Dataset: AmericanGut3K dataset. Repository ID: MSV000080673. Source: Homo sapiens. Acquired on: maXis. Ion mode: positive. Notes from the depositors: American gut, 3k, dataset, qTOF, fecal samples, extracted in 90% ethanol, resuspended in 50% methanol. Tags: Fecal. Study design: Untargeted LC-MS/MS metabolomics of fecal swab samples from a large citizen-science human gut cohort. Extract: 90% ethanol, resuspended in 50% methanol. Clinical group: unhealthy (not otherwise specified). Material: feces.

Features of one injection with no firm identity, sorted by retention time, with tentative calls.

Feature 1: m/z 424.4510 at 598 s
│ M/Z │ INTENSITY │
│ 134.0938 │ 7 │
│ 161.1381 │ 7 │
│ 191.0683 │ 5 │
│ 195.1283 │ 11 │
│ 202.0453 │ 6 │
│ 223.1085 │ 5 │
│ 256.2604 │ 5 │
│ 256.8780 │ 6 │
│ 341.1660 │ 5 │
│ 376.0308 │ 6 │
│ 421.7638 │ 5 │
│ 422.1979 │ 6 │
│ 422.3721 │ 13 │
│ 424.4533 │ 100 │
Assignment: Tentative composition C28H58NO+. A better scan would help confirm this.

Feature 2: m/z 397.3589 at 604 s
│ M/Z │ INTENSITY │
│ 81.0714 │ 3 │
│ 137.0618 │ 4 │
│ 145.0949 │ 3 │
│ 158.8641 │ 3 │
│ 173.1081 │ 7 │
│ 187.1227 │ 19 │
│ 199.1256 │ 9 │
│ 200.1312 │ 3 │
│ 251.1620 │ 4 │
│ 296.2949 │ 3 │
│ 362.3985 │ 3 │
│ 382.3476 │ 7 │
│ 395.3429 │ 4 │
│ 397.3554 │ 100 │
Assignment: Low-mass fragments fit 173.1081 C11H13N2+. No confident formula. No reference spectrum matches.

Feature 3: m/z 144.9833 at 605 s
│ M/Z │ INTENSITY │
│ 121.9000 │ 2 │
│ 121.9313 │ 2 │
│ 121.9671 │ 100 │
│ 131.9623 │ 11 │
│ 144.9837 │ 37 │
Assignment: Likely inorganic or metal-containing ion.

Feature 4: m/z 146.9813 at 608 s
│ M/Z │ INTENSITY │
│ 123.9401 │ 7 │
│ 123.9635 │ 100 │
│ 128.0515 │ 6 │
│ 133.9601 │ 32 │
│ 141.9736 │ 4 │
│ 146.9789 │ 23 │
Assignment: Likely inorganic or metal-containing ion.

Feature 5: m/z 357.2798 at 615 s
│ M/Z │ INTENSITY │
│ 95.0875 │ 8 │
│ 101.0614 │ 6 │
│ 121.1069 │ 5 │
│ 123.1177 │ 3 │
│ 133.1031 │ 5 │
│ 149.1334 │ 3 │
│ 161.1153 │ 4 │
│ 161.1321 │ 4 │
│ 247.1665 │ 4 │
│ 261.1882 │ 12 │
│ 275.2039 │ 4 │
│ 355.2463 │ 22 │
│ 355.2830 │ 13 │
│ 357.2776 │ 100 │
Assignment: Low-mass fragments fit 149.1334 C11H17+, 123.1177 C9H15+. No confident formula. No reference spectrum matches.

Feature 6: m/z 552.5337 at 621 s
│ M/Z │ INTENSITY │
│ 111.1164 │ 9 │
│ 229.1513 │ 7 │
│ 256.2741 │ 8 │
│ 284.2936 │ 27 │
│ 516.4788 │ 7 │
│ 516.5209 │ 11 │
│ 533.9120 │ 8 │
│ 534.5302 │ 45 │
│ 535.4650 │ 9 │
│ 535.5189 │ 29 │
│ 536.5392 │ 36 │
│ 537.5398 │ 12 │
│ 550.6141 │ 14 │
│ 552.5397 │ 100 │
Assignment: Probably Cer 35:1;O2, C35H69NO3, as [M+H]+.

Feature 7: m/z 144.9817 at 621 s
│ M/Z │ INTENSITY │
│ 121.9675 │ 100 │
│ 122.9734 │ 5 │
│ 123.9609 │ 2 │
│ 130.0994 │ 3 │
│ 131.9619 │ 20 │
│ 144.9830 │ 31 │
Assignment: Likely inorganic or metal-containing ion.

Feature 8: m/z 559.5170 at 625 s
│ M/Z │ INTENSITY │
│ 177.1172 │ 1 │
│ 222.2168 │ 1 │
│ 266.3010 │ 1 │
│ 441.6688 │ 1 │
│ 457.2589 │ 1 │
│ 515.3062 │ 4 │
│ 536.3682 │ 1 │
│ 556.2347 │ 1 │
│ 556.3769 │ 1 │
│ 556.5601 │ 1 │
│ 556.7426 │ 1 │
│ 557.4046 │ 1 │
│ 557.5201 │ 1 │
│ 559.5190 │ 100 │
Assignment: Tentative composition C34H68N2NaO2+. Another ion of the same compound would help confirm this.

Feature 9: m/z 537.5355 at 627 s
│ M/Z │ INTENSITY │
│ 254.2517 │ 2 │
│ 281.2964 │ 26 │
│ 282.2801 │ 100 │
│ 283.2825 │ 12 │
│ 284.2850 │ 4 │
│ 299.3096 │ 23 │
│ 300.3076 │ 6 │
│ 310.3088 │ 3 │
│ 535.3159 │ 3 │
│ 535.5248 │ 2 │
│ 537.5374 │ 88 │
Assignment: C34H69N2O2+; most likely C34H68N2O2 as [M+H]+. No structure assigned. A better scan would help confirm this.
Peaks:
  537.5374 C34H69N2O2+ precursor
  282.2801 C18H36NO+
  281.2964 C18H37N2+
Possible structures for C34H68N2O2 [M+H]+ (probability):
  N-[2-(hexadecanoylamino)ethyl]hexadecanamide, CCCCCCCCCCCCCCCC(=O)NCCNC(=O)CCCCCCCCCCCCCCC 0.45
  not listed 0.55

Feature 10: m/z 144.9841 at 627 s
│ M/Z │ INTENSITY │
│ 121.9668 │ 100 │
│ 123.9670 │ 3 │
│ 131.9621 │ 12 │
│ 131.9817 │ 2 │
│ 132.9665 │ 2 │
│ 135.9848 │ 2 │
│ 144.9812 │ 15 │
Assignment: Likely inorganic or metal-containing ion.
